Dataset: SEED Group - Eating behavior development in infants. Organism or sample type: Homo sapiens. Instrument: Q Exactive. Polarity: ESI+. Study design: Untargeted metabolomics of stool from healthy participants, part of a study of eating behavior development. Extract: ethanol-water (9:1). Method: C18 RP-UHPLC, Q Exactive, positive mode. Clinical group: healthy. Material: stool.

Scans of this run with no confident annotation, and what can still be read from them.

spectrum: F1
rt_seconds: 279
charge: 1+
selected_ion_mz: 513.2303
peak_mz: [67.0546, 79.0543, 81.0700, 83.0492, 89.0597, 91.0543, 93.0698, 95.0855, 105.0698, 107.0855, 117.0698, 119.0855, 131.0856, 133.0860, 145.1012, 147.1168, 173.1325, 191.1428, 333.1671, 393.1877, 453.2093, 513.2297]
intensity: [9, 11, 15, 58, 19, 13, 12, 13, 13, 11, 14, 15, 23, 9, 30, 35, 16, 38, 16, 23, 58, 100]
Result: Ion C23H38NaO11+, likely [M+Na]+ of C23H38O11; structure open. Another ion of the same compound would help confirm this. Estimated probability 0.79.
Fragment ions: 513.2297 C23H38NaO11+ precursor | 453.2093 C21H34NaO9+ | 393.1877 C19H30NaO7+ | 333.1671 C17H26NaO5+ | 191.1428 C13H19O+ | 173.1325 C13H17+ | 147.1168 C11H15+ | 145.1012 C11H13+ | 131.0856 C10H11+ | 119.0855 C9H11+ | 117.0698 C9H9+ | 107.0855 C8H11+ | 105.0698 C8H9+ | 95.0855 C7H11+ | 93.0698 C7H9+ | 91.0543 C7H7+ | 89.0597 C4H9O2+ | 83.0492 C5H7O+ | 81.0700 C6H9+ | 79.0543 C6H7+ | 67.0546 C5H7+

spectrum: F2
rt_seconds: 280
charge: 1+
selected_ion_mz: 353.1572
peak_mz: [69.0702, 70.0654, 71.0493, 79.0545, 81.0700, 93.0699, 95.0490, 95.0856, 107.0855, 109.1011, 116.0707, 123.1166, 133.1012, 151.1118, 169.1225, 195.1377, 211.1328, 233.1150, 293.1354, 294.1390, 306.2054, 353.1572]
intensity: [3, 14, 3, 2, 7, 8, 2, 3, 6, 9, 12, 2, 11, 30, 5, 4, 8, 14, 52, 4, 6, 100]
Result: Losses from the precursor: C2H4O2 to 293.1354. Small ions: 116.0707 C5H10NO2+, 109.1011 C8H13+, 107.0855 C8H11+, 95.0856 C7H11+, 93.0699 C7H9+, 81.0700 C6H9+, 70.0654 C4H8N+, 69.0702 C5H9+.

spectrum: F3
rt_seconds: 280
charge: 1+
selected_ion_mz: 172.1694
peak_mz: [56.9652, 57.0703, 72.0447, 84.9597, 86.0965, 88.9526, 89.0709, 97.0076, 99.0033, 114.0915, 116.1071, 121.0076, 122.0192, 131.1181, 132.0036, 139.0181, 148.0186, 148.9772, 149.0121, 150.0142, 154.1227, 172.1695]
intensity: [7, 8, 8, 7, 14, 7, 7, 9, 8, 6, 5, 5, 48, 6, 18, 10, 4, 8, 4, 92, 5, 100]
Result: Ion C10H22NO+, likely [M+H]+ of C10H21NO; structure open. Some main peaks are unassigned, so the spectrum may be mixed.

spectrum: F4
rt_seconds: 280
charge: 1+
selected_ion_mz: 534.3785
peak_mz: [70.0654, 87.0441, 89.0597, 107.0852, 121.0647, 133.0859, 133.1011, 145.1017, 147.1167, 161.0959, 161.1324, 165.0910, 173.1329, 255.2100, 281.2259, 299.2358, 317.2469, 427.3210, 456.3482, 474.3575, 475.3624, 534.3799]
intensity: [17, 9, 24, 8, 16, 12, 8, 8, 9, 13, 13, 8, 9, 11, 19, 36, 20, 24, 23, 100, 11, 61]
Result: Losses from the precursor: C2H4O2 to 474.3575. Small ions: 173.1329 C13H17+, 161.1324 C12H17+, 147.1167 C11H15+, 145.1017 C11H13+, 107.0852 C8H11+, 89.0597 C4H9O2+, 87.0441 C4H7O2+, 70.0654 C4H8N+.

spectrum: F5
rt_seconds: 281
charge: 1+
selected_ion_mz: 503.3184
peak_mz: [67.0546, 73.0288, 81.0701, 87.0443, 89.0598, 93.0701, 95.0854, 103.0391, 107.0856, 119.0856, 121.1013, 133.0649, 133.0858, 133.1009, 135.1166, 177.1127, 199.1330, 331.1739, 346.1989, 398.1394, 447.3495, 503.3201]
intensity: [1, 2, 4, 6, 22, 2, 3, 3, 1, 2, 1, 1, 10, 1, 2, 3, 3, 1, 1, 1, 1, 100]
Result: Candidate ion formulas, none certain: C26H47O9+ (97% of fragment height). Small ions: 135.1166 C10H15+, 121.1013 C9H13+, 119.0856 C9H11+, 107.0856 C8H11+, 103.0391 C4H7O3+, 95.0854 C7H11+, 93.0701 C7H9+, 89.0598 C4H9O2+, 87.0443 C4H7O2+, 81.0701 C6H9+, 73.0288 C3H5O2+, 67.0546 C5H7+.

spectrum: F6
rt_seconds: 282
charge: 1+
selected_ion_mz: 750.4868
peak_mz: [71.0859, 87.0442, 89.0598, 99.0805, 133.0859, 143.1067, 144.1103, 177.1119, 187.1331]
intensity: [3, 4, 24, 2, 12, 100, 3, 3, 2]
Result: Ion C34H72NO16+, likely [M+NH4]+ of C34H68O16; structure open. Estimated probability 0.89.
Structure candidates for C34H68O16 [M+NH4]+, most likely first: CCCCCC(=O)OCCOCCOCCOCCOCCOCCOCCOCCOCCOCCOCCOCCOCCOCCO (in silico): 0.20 | not listed: 0.80
Fragment ions: 143.1067 C8H15O2+ | 89.0598 C4H9O2+

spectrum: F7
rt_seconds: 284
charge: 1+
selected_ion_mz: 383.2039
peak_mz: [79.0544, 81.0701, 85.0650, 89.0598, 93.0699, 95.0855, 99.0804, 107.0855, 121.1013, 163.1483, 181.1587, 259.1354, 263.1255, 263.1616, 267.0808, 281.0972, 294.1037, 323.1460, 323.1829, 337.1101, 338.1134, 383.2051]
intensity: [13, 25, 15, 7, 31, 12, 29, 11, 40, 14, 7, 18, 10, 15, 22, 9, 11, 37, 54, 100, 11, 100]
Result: Ion C18H32NaO7+, likely [M+Na]+ of C18H32O7; structure open. Estimated probability 0.92.
Fragment ions: 383.2051 C18H32NaO7+ precursor | 323.1829 C16H28NaO5+ | 323.1460 C15H24NaO6+ | 263.1616 C14H24NaO3+ | 263.1255 C13H20NaO4+ | 181.1587 C12H21O+ | 163.1483 C12H19+ | 121.1013 C9H13+ | 107.0855 C8H11+ | 99.0804 C6H11O+ | 95.0855 C7H11+ | 93.0699 C7H9+ | 89.0598 C4H9O2+ | 85.0650 C5H9O+ | 81.0701 C6H9+ | 79.0544 C6H7+

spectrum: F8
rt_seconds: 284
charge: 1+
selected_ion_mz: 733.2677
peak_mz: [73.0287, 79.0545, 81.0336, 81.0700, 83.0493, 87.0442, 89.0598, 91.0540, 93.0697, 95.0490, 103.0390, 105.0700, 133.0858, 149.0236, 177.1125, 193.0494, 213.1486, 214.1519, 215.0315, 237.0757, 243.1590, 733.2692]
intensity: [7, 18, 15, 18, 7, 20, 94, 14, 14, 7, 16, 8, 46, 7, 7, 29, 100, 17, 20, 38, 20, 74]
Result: Ion C34H46NaO16+, likely [M+Na]+ of C34H46O16; structure open. Another ion of the same compound would help confirm this. Estimated probability 0.72.
Fragment ions: 733.2692 C34H46NaO16+ precursor | 243.1590 C13H23O4+ | 237.0757 C12H13O5+ | 215.0315 C10H8NaO4+ | 213.1486 C12H21O3+ | 193.0494 C10H9O4+ | 177.1125 C8H17O4+ | 149.0236 C8H5O3+ | 105.0700 C8H9+ | 103.0390 C4H7O3+ | 95.0490 C6H7O+ | 93.0697 C7H9+ | 91.0540 C7H7+ | 89.0598 C4H9O2+ | 87.0442 C4H7O2+ | 83.0493 C5H7O+ | 81.0700 C6H9+ | 81.0336 C5H5O+ | 79.0545 C6H7+ | 73.0287 C3H5O2+

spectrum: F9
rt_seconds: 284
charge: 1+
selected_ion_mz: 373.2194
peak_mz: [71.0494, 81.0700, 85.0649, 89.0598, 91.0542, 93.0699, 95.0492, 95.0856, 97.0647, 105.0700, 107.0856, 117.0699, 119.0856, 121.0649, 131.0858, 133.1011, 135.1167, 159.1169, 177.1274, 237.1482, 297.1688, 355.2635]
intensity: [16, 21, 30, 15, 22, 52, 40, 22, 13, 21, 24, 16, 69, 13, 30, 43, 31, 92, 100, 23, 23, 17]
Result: Tentative composition C19H33O7+. The call may need more than this one scan. Estimated probability 0.55.
Fragment ions: 297.1688 C16H25O5+ | 237.1482 C14H21O3+ | 177.1274 C12H17O+ | 159.1169 C12H15+ | 135.1167 C10H15+ | 131.0858 C10H11+ | 121.0649 C8H9O+ | 119.0856 C9H11+ | 117.0699 C9H9+ | 107.0856 C8H11+ | 105.0700 C8H9+ | 97.0647 C6H9O+ | 95.0856 C7H11+ | 95.0492 C6H7O+ | 93.0699 C7H9+ | 91.0542 C7H7+ | 89.0598 C4H9O2+ | 85.0649 C5H9O+ | 81.0700 C6H9+ | 71.0494 C4H7O+

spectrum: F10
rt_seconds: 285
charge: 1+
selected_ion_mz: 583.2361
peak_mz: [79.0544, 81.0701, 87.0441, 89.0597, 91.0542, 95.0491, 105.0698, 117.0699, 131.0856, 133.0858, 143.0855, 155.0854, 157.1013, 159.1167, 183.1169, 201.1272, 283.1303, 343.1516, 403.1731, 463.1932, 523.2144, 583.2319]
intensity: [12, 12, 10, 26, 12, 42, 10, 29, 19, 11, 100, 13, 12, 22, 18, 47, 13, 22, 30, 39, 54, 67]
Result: Tentative composition C26H40NaO13+. Estimated probability 0.74.
Fragment ions: 583.2319 C26H40NaO13+ precursor | 523.2144 C24H36NaO11+ | 403.1731 C20H28NaO7+ | 343.1516 C18H24NaO5+ | 283.1303 C16H20NaO3+ | 201.1272 C14H17O+ | 183.1169 C14H15+ | 159.1167 C12H15+ | 157.1013 C12H13+ | 155.0854 C12H11+ | 143.0855 C11H11+ | 131.0856 C10H11+ | 117.0699 C9H9+ | 105.0698 C8H9+ | 95.0491 C6H7O+ | 91.0542 C7H7+ | 89.0597 C4H9O2+ | 87.0441 C4H7O2+ | 81.0701 C6H9+ | 79.0544 C6H7+

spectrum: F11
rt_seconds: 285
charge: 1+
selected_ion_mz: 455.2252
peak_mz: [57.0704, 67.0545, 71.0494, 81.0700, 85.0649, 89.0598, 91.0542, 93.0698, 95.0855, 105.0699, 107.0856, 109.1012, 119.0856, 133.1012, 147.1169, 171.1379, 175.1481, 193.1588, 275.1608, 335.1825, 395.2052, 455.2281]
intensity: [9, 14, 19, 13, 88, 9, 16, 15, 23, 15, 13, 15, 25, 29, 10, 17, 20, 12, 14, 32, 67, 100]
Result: Ion C21H36NaO9+, likely [M+Na]+ of C21H36O9; structure open. Estimated probability 0.78.
Fragment ions: 455.2281 C21H36NaO9+ precursor | 335.1825 C17H28NaO5+ | 275.1608 C15H24NaO3+ | 193.1588 C13H21O+ | 175.1481 C13H19+ | 171.1379 C10H19O2+ | 147.1169 C11H15+ | 119.0856 C9H11+ | 109.1012 C8H13+ | 107.0856 C8H11+ | 105.0699 C8H9+ | 95.0855 C7H11+ | 93.0698 C7H9+ | 91.0542 C7H7+ | 89.0598 C4H9O2+ | 85.0649 C5H9O+ | 81.0700 C6H9+ | 71.0494 C4H7O+ | 67.0545 C5H7+ | 57.0704 C4H9+

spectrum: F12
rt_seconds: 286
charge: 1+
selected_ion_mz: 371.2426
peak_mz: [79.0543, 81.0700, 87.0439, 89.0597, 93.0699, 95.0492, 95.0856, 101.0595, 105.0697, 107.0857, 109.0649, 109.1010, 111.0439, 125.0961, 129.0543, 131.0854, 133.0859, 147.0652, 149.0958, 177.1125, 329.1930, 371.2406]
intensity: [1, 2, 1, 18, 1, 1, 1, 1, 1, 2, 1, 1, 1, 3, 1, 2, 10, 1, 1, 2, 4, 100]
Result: Tentative composition C20H35O6+. Possibly formed in the source. Estimated probability 0.77.
Fragment ions: 371.2406 C20H35O6+ precursor | 177.1125 C8H17O4+ | 149.0958 C10H13O+ | 147.0652 C6H11O4+ | 131.0854 C10H11+ | 129.0543 C6H9O3+ | 125.0961 C8H13O+ | 111.0439 C6H7O2+ | 109.1010 C8H13+ | 109.0649 C7H9O+ | 107.0857 C8H11+ | 105.0697 C8H9+ | 101.0595 C5H9O2+ | 95.0856 C7H11+ | 95.0492 C6H7O+ | 93.0699 C7H9+ | 89.0597 C4H9O2+ | 87.0439 C4H7O2+ | 81.0700 C6H9+ | 79.0543 C6H7+

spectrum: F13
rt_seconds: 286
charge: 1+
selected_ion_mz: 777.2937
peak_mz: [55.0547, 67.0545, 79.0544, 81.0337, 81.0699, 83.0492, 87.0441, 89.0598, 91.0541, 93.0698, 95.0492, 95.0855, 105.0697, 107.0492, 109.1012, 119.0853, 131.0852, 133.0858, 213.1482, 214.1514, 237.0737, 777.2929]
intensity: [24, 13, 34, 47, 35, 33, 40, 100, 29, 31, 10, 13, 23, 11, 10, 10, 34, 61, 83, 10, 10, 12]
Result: Tentative composition C36H50NaO17+. Another ion of the same compound would help confirm this. Estimated probability 0.67.
Fragment ions: 777.2929 C36H50NaO17+ precursor | 237.0737 C10H14NaO5+ | 213.1482 C12H21O3+ | 131.0852 C10H11+ | 119.0853 C9H11+ | 109.1012 C8H13+ | 107.0492 C7H7O+ | 105.0697 C8H9+ | 95.0855 C7H11+ | 95.0492 C6H7O+ | 93.0698 C7H9+ | 91.0541 C7H7+ | 89.0598 C4H9O2+ | 87.0441 C4H7O2+ | 83.0492 C5H7O+ | 81.0699 C6H9+ | 81.0337 C5H5O+ | 79.0544 C6H7+ | 67.0545 C5H7+ | 55.0547 C4H7+

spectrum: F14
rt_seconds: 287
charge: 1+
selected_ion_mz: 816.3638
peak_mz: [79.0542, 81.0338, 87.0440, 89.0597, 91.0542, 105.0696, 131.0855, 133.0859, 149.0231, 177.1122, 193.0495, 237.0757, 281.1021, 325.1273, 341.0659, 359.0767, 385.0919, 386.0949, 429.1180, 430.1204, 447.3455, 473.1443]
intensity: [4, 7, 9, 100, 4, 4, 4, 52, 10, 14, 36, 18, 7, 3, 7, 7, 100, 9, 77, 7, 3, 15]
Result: Ion C38H58NO18+, likely [M+NH4]+ of C38H54O18; structure open. Estimated probability 0.78.
Fragment ions: 429.1180 C22H21O9+ | 385.0919 C20H17O8+ | 359.0767 C18H15O8+ | 341.0659 C18H13O7+ | 281.1021 C14H17O6+ | 237.0757 C12H13O5+ | 193.0495 C10H9O4+ | 177.1122 C8H17O4+ | 149.0231 C8H5O3+ | 89.0597 C4H9O2+ | 87.0440 C4H7O2+ | 81.0338 C5H5O+

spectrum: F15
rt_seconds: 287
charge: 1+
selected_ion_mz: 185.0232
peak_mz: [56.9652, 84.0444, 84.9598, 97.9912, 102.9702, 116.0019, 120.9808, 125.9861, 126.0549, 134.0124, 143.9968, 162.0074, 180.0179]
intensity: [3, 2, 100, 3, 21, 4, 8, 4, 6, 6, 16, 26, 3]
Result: Likely calcium adduct ion: CaC5H9N2O3+. Estimated probability 0.93.

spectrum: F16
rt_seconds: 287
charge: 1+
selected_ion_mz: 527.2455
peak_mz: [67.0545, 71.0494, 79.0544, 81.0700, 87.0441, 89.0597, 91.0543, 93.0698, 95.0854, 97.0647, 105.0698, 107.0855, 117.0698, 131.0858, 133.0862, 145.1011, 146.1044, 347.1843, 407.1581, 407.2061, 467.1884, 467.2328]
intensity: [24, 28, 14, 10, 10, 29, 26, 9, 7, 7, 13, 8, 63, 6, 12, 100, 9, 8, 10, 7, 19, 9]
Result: Small ions: 145.1011 C11H13+, 131.0858 C10H11+, 117.0698 C9H9+, 107.0855 C8H11+, 105.0698 C8H9+, 95.0854 C7H11+, 93.0698 C7H9+, 91.0543 C7H7+, 89.0597 C4H9O2+, 87.0441 C4H7O2+, 81.0700 C6H9+, 79.0544 C6H7+, 67.0545 C5H7+.

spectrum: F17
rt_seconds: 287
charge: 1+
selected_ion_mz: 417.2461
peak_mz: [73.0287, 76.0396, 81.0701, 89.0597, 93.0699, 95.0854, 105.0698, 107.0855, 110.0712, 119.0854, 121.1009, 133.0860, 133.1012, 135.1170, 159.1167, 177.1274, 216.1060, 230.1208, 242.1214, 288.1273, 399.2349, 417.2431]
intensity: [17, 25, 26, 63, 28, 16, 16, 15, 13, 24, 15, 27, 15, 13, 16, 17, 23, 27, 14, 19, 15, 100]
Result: Losses from the precursor: H2O to 399.2349. Small ions: 159.1167 C12H15+, 135.1170 C10H15+, 121.1009 C9H13+, 119.0854 C9H11+, 107.0855 C8H11+, 105.0698 C8H9+, 95.0854 C7H11+, 93.0699 C7H9+, 89.0597 C4H9O2+, 81.0701 C6H9+, 76.0396 C2H6NO2+, 73.0287 C3H5O2+.

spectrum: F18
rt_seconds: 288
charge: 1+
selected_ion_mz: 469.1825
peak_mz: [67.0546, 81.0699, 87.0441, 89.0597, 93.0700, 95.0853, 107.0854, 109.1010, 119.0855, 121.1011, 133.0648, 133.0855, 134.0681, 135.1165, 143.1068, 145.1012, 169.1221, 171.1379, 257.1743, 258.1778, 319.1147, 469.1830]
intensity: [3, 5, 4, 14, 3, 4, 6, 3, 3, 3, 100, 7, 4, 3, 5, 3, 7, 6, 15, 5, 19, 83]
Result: Tentative composition C24H30NaO8+. Estimated probability 0.60.
Fragment ions: 469.1830 C24H30NaO8+ precursor | 319.1147 C15H20NaO6+ | 257.1743 C14H25O4+ | 171.1379 C10H19O2+ | 169.1221 C10H17O2+ | 143.1068 C8H15O2+ | 133.0648 C9H9O+ | 107.0854 C8H11+ | 89.0597 C4H9O2+ | 81.0699 C6H9+

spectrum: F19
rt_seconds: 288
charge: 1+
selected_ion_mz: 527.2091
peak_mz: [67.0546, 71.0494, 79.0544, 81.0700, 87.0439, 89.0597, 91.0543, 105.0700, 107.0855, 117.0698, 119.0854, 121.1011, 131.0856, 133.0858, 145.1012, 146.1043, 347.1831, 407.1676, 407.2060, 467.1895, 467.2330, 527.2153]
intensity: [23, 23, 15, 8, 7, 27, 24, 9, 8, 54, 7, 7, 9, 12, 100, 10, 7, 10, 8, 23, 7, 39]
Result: Candidate ion formulas, none certain: C20H35N2O14+ (93% of fragment height); C25H35O12+ (93% of fragment height). Losses from the precursor: C2H4O2 to 467.1895. Small ions: 145.1012 C11H13+, 131.0856 C10H11+, 121.1011 C9H13+, 119.0854 C9H11+, 117.0698 C9H9+, 107.0855 C8H11+, 105.0700 C8H9+, 91.0543 C7H7+, 89.0597 C4H9O2+, 87.0439 C4H7O2+, 81.0700 C6H9+, 79.0544 C6H7+, 67.0546 C5H7+.

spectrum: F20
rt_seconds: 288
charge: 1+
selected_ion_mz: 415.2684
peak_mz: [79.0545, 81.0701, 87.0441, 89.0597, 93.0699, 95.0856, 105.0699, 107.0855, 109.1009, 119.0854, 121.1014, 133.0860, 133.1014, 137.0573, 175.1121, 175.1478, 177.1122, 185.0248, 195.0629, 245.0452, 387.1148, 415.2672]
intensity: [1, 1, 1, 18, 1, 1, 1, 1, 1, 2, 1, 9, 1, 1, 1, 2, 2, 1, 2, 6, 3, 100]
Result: Small ions: 119.0854 C9H11+, 107.0855 C8H11+, 105.0699 C8H9+, 95.0856 C7H11+, 89.0597 C4H9O2+, 87.0441 C4H7O2+, 81.0701 C6H9+.

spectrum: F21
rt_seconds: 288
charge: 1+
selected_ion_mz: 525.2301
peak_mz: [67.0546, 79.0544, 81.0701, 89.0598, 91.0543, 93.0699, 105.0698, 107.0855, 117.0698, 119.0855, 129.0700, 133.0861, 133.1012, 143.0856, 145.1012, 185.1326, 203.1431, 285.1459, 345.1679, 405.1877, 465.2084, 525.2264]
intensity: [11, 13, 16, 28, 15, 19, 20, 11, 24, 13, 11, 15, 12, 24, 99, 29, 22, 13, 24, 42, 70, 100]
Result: Ion C24H38NaO11+, likely [M+Na]+ of C24H38O11; structure open. Estimated probability 0.78.
Fragment ions: 525.2264 C24H38NaO11+ precursor | 465.2084 C22H34NaO9+ | 405.1877 C20H30NaO7+ | 345.1679 C18H26NaO5+ | 285.1459 C16H22NaO3+ | 203.1431 C14H19O+ | 185.1326 C14H17+ | 145.1012 C11H13+ | 143.0856 C11H11+ | 129.0700 C10H9+ | 119.0855 C9H11+ | 117.0698 C9H9+ | 107.0855 C8H11+ | 105.0698 C8H9+ | 93.0699 C7H9+ | 91.0543 C7H7+ | 89.0598 C4H9O2+ | 81.0701 C6H9+ | 79.0544 C6H7+ | 67.0546 C5H7+

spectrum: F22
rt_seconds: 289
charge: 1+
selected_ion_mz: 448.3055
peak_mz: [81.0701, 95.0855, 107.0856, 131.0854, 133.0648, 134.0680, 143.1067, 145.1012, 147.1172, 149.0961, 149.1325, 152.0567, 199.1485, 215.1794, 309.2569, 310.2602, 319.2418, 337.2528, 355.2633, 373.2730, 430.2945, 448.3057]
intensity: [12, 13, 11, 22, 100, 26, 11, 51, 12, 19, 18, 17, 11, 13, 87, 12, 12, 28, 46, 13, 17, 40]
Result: Ion C26H42NO5+, likely [M+H]+ of C26H41NO5; structure open. Class: Steroids and steroid derivatives. Estimated probability 0.85.
Structure candidates for C26H41NO5 [M+H]+, most likely first: CC(CCC(=O)NCC(=O)O)C1CCC2C3CCC4CC(O)CCC4(C)C3CC(=O)C12C (in silico): 0.15 | not listed: 0.85
Fragment ions: 448.3057 C26H42NO5+ precursor | 430.2945 C26H40NO4+ | 373.2730 C24H37O3+ | 355.2633 C24H35O2+ | 337.2528 C24H33O+ | 319.2418 C24H31+ | 309.2569 C23H33+ | 215.1794 C16H23+ | 199.1485 C15H19+ | 149.1325 C11H17+ | 149.0961 C10H13O+ | 147.1172 C11H15+ | 145.1012 C11H13+ | 143.1067 C8H15O2+ | 133.0648 C9H9O+ | 131.0854 C10H11+ | 107.0856 C8H11+ | 95.0855 C7H11+ | 81.0701 C6H9+
